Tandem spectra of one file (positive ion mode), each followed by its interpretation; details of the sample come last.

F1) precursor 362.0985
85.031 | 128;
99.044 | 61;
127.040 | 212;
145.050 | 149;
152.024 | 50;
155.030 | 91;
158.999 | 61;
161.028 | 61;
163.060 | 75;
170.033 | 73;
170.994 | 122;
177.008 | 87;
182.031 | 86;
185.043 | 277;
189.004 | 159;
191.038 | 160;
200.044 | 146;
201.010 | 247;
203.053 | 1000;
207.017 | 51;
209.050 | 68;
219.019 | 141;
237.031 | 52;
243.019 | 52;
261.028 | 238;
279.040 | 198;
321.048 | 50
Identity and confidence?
Precursor loses C6H10O5 to 200.044. By mass alone: 127.040 C6H7O3+. Formula: undetermined. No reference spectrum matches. Retention 25 s.

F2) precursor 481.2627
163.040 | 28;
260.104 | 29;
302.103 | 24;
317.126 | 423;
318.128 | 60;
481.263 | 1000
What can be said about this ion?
The ion is C20H42NaO11+. Another ion of the same compound would help confirm this. Retention 217 s.

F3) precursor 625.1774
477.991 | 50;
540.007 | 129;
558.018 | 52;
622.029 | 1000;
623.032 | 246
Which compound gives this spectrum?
The ion is C28H33O16+. Much of the strong signal is not assigned to this ion. Retention 211 s.

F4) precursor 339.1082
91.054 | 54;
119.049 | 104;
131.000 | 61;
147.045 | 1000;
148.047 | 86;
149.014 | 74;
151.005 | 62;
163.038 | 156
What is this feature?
[M+H]+ of C16H18O8; a weak lead is 4-P-Coumaroylquinic acid, O=C(C=Cc1ccc(O)cc1)OC1C(O)CC(O)(C(=O)O)CC1O or something close to it. Estimated probability 0.57. Retention 188 s.
Annotated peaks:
  147.045 C9H7O2+ (loss of C7H12O6)
  119.049 C8H7O+
  91.054 C7H7+
Possible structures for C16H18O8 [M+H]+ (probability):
  0.30 O=C(C=Cc1ccc(O)cc1)OC1CC(O)(C(=O)O)CC(O)C1O
  0.12 4-P-Coumaroylquinic acid, O=C(C=Cc1ccc(O)cc1)OC1C(O)CC(O)(C(=O)O)CC1O
  0.58 something else

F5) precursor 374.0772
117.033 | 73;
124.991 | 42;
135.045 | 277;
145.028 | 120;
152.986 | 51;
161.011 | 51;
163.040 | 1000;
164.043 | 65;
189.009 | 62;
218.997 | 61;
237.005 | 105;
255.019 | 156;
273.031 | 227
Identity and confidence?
Formula: undetermined. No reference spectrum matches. Retention 138 s.

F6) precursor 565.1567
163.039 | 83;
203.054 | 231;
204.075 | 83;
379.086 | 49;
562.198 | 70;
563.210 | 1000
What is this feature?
The ion is C26H29O14+. A better scan would help confirm this. Much of the strong signal is not assigned to this ion. Retention 212 s.

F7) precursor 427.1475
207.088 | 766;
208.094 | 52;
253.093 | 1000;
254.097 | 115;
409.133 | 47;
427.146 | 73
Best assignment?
Formula: undetermined. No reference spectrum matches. Retention 171 s.

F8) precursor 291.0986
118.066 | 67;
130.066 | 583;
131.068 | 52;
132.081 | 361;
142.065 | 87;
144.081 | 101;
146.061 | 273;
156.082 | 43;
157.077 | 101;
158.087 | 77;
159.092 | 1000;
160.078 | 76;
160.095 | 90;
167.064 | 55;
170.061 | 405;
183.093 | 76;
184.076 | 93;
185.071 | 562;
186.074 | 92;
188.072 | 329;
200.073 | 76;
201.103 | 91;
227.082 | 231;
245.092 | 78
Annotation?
Tentatively Malonyltryptophan, O=C(O)CC(=O)NC(Cc1c[nH]c2ccccc12)C(=O)O (C14H14N2O5, [M+H]+). Likely class: Carboxylic acids and derivatives. Estimated probability 0.67. Retention 214 s.
Annotated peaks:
  245.092 C13H13N2O3+ (loss of CH2O2)
  227.082 C13H11N2O2+ (loss of CH2O2 + H2O)
  201.103 C12H13N2O+ (loss of C2H2O4)
  200.073 C12H10NO2+ (loss of C2H5NO3)
  188.072 C11H10NO2+ (loss of C3H5NO3)
  185.071 C11H9N2O+ (loss of C3H6O4)
  184.076 C12H10NO+ (loss of C2H5NO4)
  183.093 C12H11N2+ (loss of C2H4O5)
  170.061 C11H8NO+ (loss of C3H7NO4)
  159.092 C10H11N2+ (loss of C4H4O5)
  157.077 C10H9N2+ (loss of C4H6O5)
  156.082 C11H10N+ (loss of C3H5NO5)
  146.061 C9H8NO+ (loss of C5H7NO4)
  144.081 C10H10N+ (loss of C4H5NO5)
  142.065 C10H8N+ (loss of C4H7NO5)
  132.081 C9H10N+ (loss of C5H5NO5)
  130.066 C9H8N+ (loss of C5H7NO5)
  118.066 C8H8N+ (loss of C6H7NO5)
Possible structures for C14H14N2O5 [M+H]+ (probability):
  0.67 Malonyltryptophan, O=C(O)CC(=O)NC(Cc1c[nH]c2ccccc12)C(=O)O
  0.33 something else

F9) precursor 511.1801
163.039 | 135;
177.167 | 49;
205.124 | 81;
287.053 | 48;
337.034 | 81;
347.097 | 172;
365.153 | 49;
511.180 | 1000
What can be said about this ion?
Ion formula probably C22H32NaO12+. A better scan would help confirm this. Estimated probability 0.71. Retention 229 s.
Annotated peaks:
  511.180 C22H32NaO12+ precursor
  287.053 C13H12NaO6+
  205.124 C13H17O2+
  163.039 C9H7O3+

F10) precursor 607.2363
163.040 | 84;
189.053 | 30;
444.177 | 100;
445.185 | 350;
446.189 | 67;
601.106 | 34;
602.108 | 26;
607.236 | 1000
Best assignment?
[M+Na]+ of C28H40O13; a weak lead is COc1cc(CC(CO)C(CO)Cc2cc(OC)c(OC3OC(CO)C(O)C(O)C3O)c(OC)c2)cc(OC)c1O or something close to it. Likely class: Lignan glycosides. Estimated probability 0.51. Retention 221 s.
Annotated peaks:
  607.236 C28H40NaO13+ precursor
  445.185 C22H30NaO8+ (loss of C6H10O5)
  444.177 C22H29NaO8+•
  189.053 C9H10NaO3+
  163.040 C9H7O3+
Possible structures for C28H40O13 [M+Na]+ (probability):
  0.41 COc1cc(CC(CO)C(CO)Cc2cc(OC)c(OC3OC(CO)C(O)C(O)C3O)c(OC)c2)cc(OC)c1O
  0.18 COc1cc(CC(CO)C(COC2OC(CO)C(O)C(O)C2O)Cc2cc(OC)c(O)c(OC)c2)cc(OC)c1O
  0.03 COCC(Cc1cc(OC)c(O)c(OC)c1)C(COC1OC(CO)C(O)C(O)C1O)Cc1cc(O)c(O)c(OC)c1
  0.38 something else

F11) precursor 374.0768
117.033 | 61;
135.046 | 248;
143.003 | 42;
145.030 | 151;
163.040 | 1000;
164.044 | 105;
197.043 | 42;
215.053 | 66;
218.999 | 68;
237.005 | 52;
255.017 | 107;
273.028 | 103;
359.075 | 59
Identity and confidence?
Formula: undetermined. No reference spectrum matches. Retention 56 s.

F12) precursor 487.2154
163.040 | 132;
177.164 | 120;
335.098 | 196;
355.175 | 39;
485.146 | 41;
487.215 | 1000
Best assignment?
Ion C21H36NaO11+, likely [M+Na]+ of C21H36O11; structure open. A better scan would help confirm this. Estimated probability 0.90. Retention 233 s.
Annotated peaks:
  487.215 C21H36NaO11+ precursor
  355.175 C16H28NaO7+ (loss of C5H8O4)
  177.164 C13H21+
  163.040 C9H7O3+

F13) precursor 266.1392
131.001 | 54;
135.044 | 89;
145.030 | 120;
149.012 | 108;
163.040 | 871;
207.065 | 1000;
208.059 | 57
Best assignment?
Likely Caffeoylcholine, C[N+](C)(C)CCOC(=O)C=Cc1ccc(O)c(O)c1 or a close isomer (C14H20NO4, [M]+). Likely class: Cinnamic acids and derivatives. Estimated probability 0.79. Retention 63 s.
Annotated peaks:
  207.065 C11H11O4+ (loss of C3H9N)
  163.040 C9H7O3+ (loss of C5H13NO)
  135.044 C8H7O2+ (loss of C6H13NO2)
Possible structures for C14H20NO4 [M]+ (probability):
  0.40 Caffeoylcholine, C[N+](C)(C)CCOC(=O)C=Cc1ccc(O)c(O)c1
  0.60 something else

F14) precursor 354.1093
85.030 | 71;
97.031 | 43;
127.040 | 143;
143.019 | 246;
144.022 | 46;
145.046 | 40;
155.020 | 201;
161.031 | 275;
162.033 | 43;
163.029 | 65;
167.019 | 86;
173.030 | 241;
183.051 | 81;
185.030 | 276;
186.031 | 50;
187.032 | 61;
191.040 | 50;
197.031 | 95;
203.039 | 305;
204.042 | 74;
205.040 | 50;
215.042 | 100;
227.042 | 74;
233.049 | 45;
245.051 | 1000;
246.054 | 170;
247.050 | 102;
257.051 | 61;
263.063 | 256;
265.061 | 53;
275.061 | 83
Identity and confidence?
Tentative formulas, best first: C16H18F2N3O2S+ 0.86. The first would be C16H17F2N3O2S as [M+H]+. If C16H18F2N3O2S+: peaks explained: 265.061 C13H11F2N2S+, 263.063 C13H9F2N2O2+, 227.042 C13H5F2N2+, 215.042 C12H5F2N2+, 205.040 C10H6FN2O2+, 127.040 C4H9F2S+, 85.030 C4H5O2+. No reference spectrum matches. Retention 16 s.

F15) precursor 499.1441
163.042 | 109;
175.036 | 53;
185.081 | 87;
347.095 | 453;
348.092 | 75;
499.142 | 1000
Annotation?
Ion formula probably C20H28NaO13+. Estimated probability 0.76. Retention 173 s.
Annotated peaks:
  499.142 C20H28NaO13+ precursor
  347.095 C12H20NaO10+ (loss of C8H8O3)
  185.081 C9H13O4+
  175.036 C8H8NaO3+
Possible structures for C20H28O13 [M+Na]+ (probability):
  0.07 COc1cc(C=O)ccc1OC1OC(CO)C(OC2OC(CO)C(O)C(O)C2O)C(O)C1O
  0.04 CC(=O)c1ccc(O)cc1OC1OC(CO)C(O)C(OC2OC(CO)C(O)C(O)C2O)C1O
  0.89 something else

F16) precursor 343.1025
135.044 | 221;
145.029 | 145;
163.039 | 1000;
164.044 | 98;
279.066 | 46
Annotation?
Likely Caffeic acid hexoside, O=C(C=Cc1ccc(O)c(O)c1)OC1OC(CO)C(O)C(O)C1O or a close isomer (C15H18O9, [M+H]+). Likely class: Cinnamic acids and derivatives. Estimated probability 0.79. Retention 109 s.
Annotated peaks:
  163.039 C9H7O3+ (loss of C6H12O6)
  145.029 C9H5O2+ (loss of C6H14O7)
  135.044 C8H7O2+
Possible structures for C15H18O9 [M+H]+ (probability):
  0.40 Caffeic acid hexoside, O=C(C=Cc1ccc(O)c(O)c1)OC1OC(CO)C(O)C(O)C1O
  0.04 Caffeic acid 3-glucoside, O=C(O)C=Cc1ccc(O)c(OC2OC(CO)C(O)C(O)C2O)c1
  0.56 something else

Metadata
Source given for the study: food metagenome
Acquired on: maXis
This injection: material: beverage; extract: ethanol-water (9:1); food category: beverage_nonalcoholic; method: C18 reverse phase UHPLC, ESI positive, Bruker maXis impact HD; setting: liquid
Data set: GFOP - Food - Beverage - Data set 1
Accession: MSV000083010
